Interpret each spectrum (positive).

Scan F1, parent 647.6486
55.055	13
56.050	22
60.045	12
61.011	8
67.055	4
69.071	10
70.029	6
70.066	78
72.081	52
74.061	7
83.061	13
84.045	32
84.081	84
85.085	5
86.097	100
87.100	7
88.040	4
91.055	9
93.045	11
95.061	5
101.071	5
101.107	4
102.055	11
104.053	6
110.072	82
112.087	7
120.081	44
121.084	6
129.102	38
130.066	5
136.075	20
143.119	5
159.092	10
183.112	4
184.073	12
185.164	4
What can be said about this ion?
By mass alone: 159.092 C10H11N2+, 130.066 C9H8N+, 120.081 C8H10N+, 110.072 C5H8N3+, 102.055 C4H8NO2+, 95.061 C5H7N2+, 93.045 C5H5N2+, 91.055 C7H7+, 86.097 C5H12N+, 84.081 C5H10N+, 84.045 C4H6NO+, 83.061 C4H7N2+, 74.061 C3H8NO+, 72.081 C4H10N+, 70.066 C4H8N+, 70.029 C3H4NO+, 69.071 C5H9+, 60.045 C2H6NO+, 56.050 C3H6N+, 55.055 C4H7+. Commonly read as 120.081 (phenylalanine immonium), 110.072 (histidine immonium), 84.081 (lysine or pipecolate immonium), though other structures fit. It comes off at 5.8 min.

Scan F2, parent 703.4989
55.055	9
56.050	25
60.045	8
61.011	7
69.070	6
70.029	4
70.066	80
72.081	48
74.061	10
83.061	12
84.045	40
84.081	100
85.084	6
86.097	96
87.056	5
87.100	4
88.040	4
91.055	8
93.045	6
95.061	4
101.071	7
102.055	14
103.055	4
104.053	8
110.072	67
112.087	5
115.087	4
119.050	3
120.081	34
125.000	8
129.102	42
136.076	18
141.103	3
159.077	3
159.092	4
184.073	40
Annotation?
By mass alone: 120.081 C8H10N+, 110.072 C5H8N3+, 102.055 C4H8NO2+, 101.071 C4H9N2O+, 93.045 C5H5N2+, 91.055 C7H7+, 87.056 C3H7N2O+, 86.097 C5H12N+, 84.081 C5H10N+, 84.045 C4H6NO+, 83.061 C4H7N2+, 74.061 C3H8NO+, 72.081 C4H10N+, 70.066 C4H8N+, 69.070 C5H9+, 60.045 C2H6NO+, 56.050 C3H6N+, 55.055 C4H7+. Commonly read as 120.081 (phenylalanine immonium), 110.072 (histidine immonium), 84.081 (lysine or pipecolate immonium), though other structures fit. Candidate ion formulas, none certain: C39H67N4O7+ 0.11. It comes off at 6.0 min.

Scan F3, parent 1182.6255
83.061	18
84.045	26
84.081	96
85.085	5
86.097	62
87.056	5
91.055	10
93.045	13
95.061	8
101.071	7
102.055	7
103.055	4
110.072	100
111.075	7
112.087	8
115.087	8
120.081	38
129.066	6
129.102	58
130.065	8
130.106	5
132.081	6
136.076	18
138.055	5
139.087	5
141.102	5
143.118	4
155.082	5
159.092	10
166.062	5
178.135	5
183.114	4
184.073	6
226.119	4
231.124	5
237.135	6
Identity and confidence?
By mass alone: 159.092 C10H11N2+, 132.081 C9H10N+, 130.065 C9H8N+, 129.066 C5H9N2O2+, 120.081 C8H10N+, 115.087 C5H11N2O+, 112.087 C5H10N3+, 110.072 C5H8N3+, 102.055 C4H8NO2+, 101.071 C4H9N2O+, 95.061 C5H7N2+, 93.045 C5H5N2+, 91.055 C7H7+, 86.097 C5H12N+, 84.081 C5H10N+, 84.045 C4H6NO+, 83.061 C4H7N2+. Commonly read as 120.081 (phenylalanine immonium), 110.072 (histidine immonium), 84.081 (lysine or pipecolate immonium), though other structures fit. It comes off at 5.9 min.

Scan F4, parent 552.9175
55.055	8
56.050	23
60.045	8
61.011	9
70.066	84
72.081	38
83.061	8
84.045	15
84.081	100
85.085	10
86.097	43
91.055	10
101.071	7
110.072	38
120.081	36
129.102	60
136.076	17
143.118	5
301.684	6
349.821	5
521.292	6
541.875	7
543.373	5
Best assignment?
By mass alone: 120.081 C8H10N+, 101.071 C4H9N2O+, 91.055 C7H7+, 86.097 C5H12N+, 84.081 C5H10N+, 84.045 C4H6NO+, 83.061 C4H7N2+, 72.081 C4H10N+, 70.066 C4H8N+, 60.045 C2H6NO+, 56.050 C3H6N+, 55.055 C4H7+. Commonly read as 120.081 (phenylalanine immonium), 86.097 (leucine or isoleucine immonium), 84.081 (lysine or pipecolate immonium), though other structures fit. It comes off at 6.0 min.

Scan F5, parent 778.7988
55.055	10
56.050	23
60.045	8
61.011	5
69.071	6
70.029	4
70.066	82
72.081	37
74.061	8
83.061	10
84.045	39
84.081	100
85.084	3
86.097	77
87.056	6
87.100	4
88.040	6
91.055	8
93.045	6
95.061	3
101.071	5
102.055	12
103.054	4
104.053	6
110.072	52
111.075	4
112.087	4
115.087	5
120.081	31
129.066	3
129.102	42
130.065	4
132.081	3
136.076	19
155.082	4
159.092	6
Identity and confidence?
By mass alone: 159.092 C10H11N2+, 120.081 C8H10N+, 110.072 C5H8N3+, 102.055 C4H8NO2+, 101.071 C4H9N2O+, 93.045 C5H5N2+, 91.055 C7H7+, 88.040 C3H6NO2+, 87.056 C3H7N2O+, 86.097 C5H12N+, 84.081 C5H10N+, 84.045 C4H6NO+, 83.061 C4H7N2+, 74.061 C3H8NO+, 72.081 C4H10N+, 70.066 C4H8N+, 69.071 C5H9+, 60.045 C2H6NO+, 56.050 C3H6N+, 55.055 C4H7+. Commonly read as 120.081 (phenylalanine immonium), 110.072 (histidine immonium), 86.097 (leucine or isoleucine immonium), though other structures fit. It comes off at 6.0 min.

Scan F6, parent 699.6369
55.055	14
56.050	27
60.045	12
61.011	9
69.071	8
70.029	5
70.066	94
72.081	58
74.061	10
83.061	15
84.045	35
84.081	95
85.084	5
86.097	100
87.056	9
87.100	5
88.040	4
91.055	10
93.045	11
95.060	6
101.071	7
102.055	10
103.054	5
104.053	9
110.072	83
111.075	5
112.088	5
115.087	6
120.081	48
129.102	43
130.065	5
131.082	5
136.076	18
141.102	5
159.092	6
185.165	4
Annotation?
By mass alone: 159.092 C10H11N2+, 120.081 C8H10N+, 115.087 C5H11N2O+, 110.072 C5H8N3+, 102.055 C4H8NO2+, 101.071 C4H9N2O+, 95.060 C5H7N2+, 93.045 C5H5N2+, 91.055 C7H7+, 87.056 C3H7N2O+, 86.097 C5H12N+, 84.081 C5H10N+, 84.045 C4H6NO+, 83.061 C4H7N2+, 74.061 C3H8NO+, 72.081 C4H10N+, 70.066 C4H8N+, 70.029 C3H4NO+, 69.071 C5H9+, 60.045 C2H6NO+, 56.050 C3H6N+, 55.055 C4H7+. Commonly read as 120.081 (phenylalanine immonium), 110.072 (histidine immonium), 84.081 (lysine or pipecolate immonium), though other structures fit. Candidate ion formulas, none certain: C45H83N2O3+ 0.23. It comes off at 6.0 min.

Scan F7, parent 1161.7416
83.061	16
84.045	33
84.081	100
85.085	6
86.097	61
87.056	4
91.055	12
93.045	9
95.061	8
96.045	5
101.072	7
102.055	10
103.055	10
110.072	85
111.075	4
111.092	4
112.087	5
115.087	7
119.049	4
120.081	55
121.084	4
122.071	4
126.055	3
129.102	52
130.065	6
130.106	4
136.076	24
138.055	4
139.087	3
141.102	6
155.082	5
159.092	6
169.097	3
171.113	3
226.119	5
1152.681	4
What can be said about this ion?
By mass alone: 159.092 C10H11N2+, 130.065 C9H8N+, 120.081 C8H10N+, 115.087 C5H11N2O+, 110.072 C5H8N3+, 103.055 C8H7+, 102.055 C4H8NO2+, 101.072 C4H9N2O+, 95.061 C5H7N2+, 93.045 C5H5N2+, 91.055 C7H7+, 86.097 C5H12N+, 84.081 C5H10N+, 84.045 C4H6NO+, 83.061 C4H7N2+. Commonly read as 120.081 (phenylalanine immonium), 110.072 (histidine immonium), 86.097 (leucine or isoleucine immonium), though other structures fit. It comes off at 6.0 min.

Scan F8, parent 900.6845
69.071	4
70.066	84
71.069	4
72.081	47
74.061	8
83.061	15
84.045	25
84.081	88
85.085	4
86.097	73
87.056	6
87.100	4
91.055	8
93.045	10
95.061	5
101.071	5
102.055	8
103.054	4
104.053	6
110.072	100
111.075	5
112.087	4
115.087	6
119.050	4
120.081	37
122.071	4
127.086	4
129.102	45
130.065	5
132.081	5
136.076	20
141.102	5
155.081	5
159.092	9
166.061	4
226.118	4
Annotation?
By mass alone: 159.092 C10H11N2+, 132.081 C9H10N+, 130.065 C9H8N+, 120.081 C8H10N+, 115.087 C5H11N2O+, 110.072 C5H8N3+, 102.055 C4H8NO2+, 101.071 C4H9N2O+, 95.061 C5H7N2+, 93.045 C5H5N2+, 91.055 C7H7+, 87.056 C3H7N2O+, 86.097 C5H12N+, 84.081 C5H10N+, 84.045 C4H6NO+, 83.061 C4H7N2+, 74.061 C3H8NO+, 72.081 C4H10N+, 70.066 C4H8N+. Commonly read as 120.081 (phenylalanine immonium), 110.072 (histidine immonium), 86.097 (leucine or isoleucine immonium), though other structures fit. It comes off at 6.0 min.

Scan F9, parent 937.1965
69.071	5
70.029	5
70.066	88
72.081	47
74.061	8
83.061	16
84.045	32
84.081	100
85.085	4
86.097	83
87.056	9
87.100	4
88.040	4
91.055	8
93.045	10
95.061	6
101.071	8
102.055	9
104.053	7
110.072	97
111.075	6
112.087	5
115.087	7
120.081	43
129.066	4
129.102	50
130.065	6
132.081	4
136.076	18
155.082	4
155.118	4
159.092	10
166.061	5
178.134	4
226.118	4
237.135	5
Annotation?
By mass alone: 159.092 C10H11N2+, 130.065 C9H8N+, 120.081 C8H10N+, 115.087 C5H11N2O+, 102.055 C4H8NO2+, 101.071 C4H9N2O+, 95.061 C5H7N2+, 93.045 C5H5N2+, 91.055 C7H7+, 87.056 C3H7N2O+, 86.097 C5H12N+, 84.081 C5H10N+, 84.045 C4H6NO+, 83.061 C4H7N2+, 74.061 C3H8NO+, 72.081 C4H10N+, 70.066 C4H8N+, 69.071 C5H9+. Commonly read as 120.081 (phenylalanine immonium), 86.097 (leucine or isoleucine immonium), 84.081 (lysine or pipecolate immonium), though other structures fit. It comes off at 5.9 min.

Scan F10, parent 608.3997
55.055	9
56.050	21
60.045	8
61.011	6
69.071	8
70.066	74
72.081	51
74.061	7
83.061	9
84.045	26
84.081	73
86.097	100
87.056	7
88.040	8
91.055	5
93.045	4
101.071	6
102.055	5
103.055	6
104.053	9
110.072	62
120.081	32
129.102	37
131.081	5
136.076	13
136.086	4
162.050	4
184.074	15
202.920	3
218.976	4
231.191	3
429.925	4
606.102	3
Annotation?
By mass alone: 120.081 C8H10N+, 103.055 C8H7+, 101.071 C4H9N2O+, 91.055 C7H7+, 88.040 C3H6NO2+, 87.056 C3H7N2O+, 86.097 C5H12N+, 84.081 C5H10N+, 84.045 C4H6NO+, 83.061 C4H7N2+, 74.061 C3H8NO+, 72.081 C4H10N+, 70.066 C4H8N+, 69.071 C5H9+, 60.045 C2H6NO+, 56.050 C3H6N+, 55.055 C4H7+. Commonly read as 120.081 (phenylalanine immonium), 84.081 (lysine or pipecolate immonium), 84.045 (glutamate or glutamine fragment), though other structures fit. Candidate ion formulas, none certain: C31H54N5O7+ 0.15. It comes off at 5.9 min.

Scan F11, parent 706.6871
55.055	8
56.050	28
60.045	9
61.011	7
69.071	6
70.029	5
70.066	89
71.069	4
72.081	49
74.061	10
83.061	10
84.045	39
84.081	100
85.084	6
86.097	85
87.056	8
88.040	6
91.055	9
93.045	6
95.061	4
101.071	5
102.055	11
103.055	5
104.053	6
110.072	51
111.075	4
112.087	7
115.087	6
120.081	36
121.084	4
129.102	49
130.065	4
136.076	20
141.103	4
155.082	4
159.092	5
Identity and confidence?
By mass alone: 120.081 C8H10N+, 115.087 C5H11N2O+, 110.072 C5H8N3+, 102.055 C4H8NO2+, 101.071 C4H9N2O+, 93.045 C5H5N2+, 91.055 C7H7+, 88.040 C3H6NO2+, 87.056 C3H7N2O+, 86.097 C5H12N+, 84.081 C5H10N+, 84.045 C4H6NO+, 83.061 C4H7N2+, 74.061 C3H8NO+, 72.081 C4H10N+, 70.066 C4H8N+, 70.029 C3H4NO+, 69.071 C5H9+, 60.045 C2H6NO+, 56.050 C3H6N+, 55.055 C4H7+. Commonly read as 120.081 (phenylalanine immonium), 110.072 (histidine immonium), 84.081 (lysine or pipecolate immonium), though other structures fit. Candidate ion formulas, none certain: C49H88NO+ 0.32. It comes off at 6.0 min.

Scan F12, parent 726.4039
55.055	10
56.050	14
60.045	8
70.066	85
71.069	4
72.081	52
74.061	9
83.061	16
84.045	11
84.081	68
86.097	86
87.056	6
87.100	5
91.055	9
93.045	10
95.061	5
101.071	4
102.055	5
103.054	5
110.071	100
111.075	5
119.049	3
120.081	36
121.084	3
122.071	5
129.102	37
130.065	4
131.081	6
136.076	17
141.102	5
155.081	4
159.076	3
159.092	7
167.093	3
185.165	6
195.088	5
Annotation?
By mass alone: 159.092 C10H11N2+, 131.081 C5H11N2O2+, 120.081 C8H10N+, 110.071 C5H8N3+, 103.054 C8H7+, 93.045 C5H5N2+, 91.055 C7H7+, 87.056 C3H7N2O+, 86.097 C5H12N+, 84.081 C5H10N+, 84.045 C4H6NO+, 83.061 C4H7N2+, 74.061 C3H8NO+, 72.081 C4H10N+, 70.066 C4H8N+, 60.045 C2H6NO+, 56.050 C3H6N+, 55.055 C4H7+. Commonly read as 120.081 (phenylalanine immonium), 110.071 (histidine immonium), 86.097 (leucine or isoleucine immonium), though other structures fit. It comes off at 5.8 min.

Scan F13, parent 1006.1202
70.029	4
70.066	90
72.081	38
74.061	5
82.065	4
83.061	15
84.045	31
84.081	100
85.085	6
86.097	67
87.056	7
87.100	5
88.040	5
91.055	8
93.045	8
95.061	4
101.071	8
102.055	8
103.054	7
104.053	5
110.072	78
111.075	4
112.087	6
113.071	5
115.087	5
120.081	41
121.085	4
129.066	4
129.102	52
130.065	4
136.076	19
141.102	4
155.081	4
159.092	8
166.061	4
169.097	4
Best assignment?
By mass alone: 159.092 C10H11N2+, 120.081 C8H10N+, 115.087 C5H11N2O+, 110.072 C5H8N3+, 103.054 C8H7+, 102.055 C4H8NO2+, 101.071 C4H9N2O+, 93.045 C5H5N2+, 91.055 C7H7+, 88.040 C3H6NO2+, 87.056 C3H7N2O+, 86.097 C5H12N+, 84.081 C5H10N+, 84.045 C4H6NO+, 83.061 C4H7N2+, 74.061 C3H8NO+, 72.081 C4H10N+, 70.066 C4H8N+. Commonly read as 120.081 (phenylalanine immonium), 110.072 (histidine immonium), 86.097 (leucine or isoleucine immonium), though other structures fit. It comes off at 6.0 min.

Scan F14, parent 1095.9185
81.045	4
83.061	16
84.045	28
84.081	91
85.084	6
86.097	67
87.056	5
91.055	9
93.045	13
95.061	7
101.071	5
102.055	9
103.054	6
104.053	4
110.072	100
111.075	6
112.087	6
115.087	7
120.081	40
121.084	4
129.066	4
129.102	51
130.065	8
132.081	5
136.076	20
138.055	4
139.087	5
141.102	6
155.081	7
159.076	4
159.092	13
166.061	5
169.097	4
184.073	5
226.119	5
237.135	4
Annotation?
By mass alone: 159.092 C10H11N2+, 130.065 C9H8N+, 120.081 C8H10N+, 115.087 C5H11N2O+, 110.072 C5H8N3+, 103.054 C8H7+, 102.055 C4H8NO2+, 101.071 C4H9N2O+, 95.061 C5H7N2+, 93.045 C5H5N2+, 91.055 C7H7+, 86.097 C5H12N+, 84.081 C5H10N+, 84.045 C4H6NO+, 83.061 C4H7N2+. Commonly read as 120.081 (phenylalanine immonium), 110.072 (histidine immonium), 84.081 (lysine or pipecolate immonium), though other structures fit. It comes off at 5.9 min.

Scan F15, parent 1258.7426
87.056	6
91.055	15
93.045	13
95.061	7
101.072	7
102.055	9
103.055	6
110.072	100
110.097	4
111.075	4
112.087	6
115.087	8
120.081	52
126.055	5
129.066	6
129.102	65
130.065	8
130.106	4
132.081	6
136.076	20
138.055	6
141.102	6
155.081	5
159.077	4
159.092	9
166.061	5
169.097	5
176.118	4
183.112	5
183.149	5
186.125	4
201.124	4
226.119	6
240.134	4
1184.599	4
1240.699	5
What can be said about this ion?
By mass alone: 159.092 C10H11N2+, 136.076 C8H10NO+, 132.081 C9H10N+, 130.065 C9H8N+, 129.066 C5H9N2O2+, 120.081 C8H10N+, 115.087 C5H11N2O+, 110.072 C5H8N3+, 103.055 C8H7+, 102.055 C4H8NO2+, 101.072 C4H9N2O+, 95.061 C5H7N2+, 93.045 C5H5N2+, 91.055 C7H7+, 87.056 C3H7N2O+. Commonly read as 136.076 (tyrosine immonium), 120.081 (phenylalanine immonium), 110.072 (histidine immonium), though other structures fit. It comes off at 6.0 min.

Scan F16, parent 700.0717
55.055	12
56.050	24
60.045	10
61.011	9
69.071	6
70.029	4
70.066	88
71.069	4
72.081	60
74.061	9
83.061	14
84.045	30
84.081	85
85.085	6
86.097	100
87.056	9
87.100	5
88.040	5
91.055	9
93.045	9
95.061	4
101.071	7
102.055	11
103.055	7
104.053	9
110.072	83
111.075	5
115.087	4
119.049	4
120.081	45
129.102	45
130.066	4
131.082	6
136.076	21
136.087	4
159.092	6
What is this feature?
By mass alone: 159.092 C10H11N2+, 131.082 C5H11N2O2+, 120.081 C8H10N+, 110.072 C5H8N3+, 103.055 C8H7+, 102.055 C4H8NO2+, 101.071 C4H9N2O+, 93.045 C5H5N2+, 91.055 C7H7+, 88.040 C3H6NO2+, 87.056 C3H7N2O+, 86.097 C5H12N+, 84.081 C5H10N+, 84.045 C4H6NO+, 83.061 C4H7N2+, 74.061 C3H8NO+, 72.081 C4H10N+, 70.066 C4H8N+, 69.071 C5H9+, 60.045 C2H6NO+, 56.050 C3H6N+, 55.055 C4H7+. Commonly read as 120.081 (phenylalanine immonium), 110.072 (histidine immonium), 84.081 (lysine or pipecolate immonium), though other structures fit. It comes off at 5.9 min.

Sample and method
Sample origin: Golden Syrian hamster
MS platform: Q Exactive Plus
Study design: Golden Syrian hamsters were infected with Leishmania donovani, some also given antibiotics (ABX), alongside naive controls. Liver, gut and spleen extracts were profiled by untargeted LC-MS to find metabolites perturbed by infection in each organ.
This injection: treatment: no antibiotics; method: C8 column, positive mode, Q Exactive Plus; material: spleen; health: uninfected
Project: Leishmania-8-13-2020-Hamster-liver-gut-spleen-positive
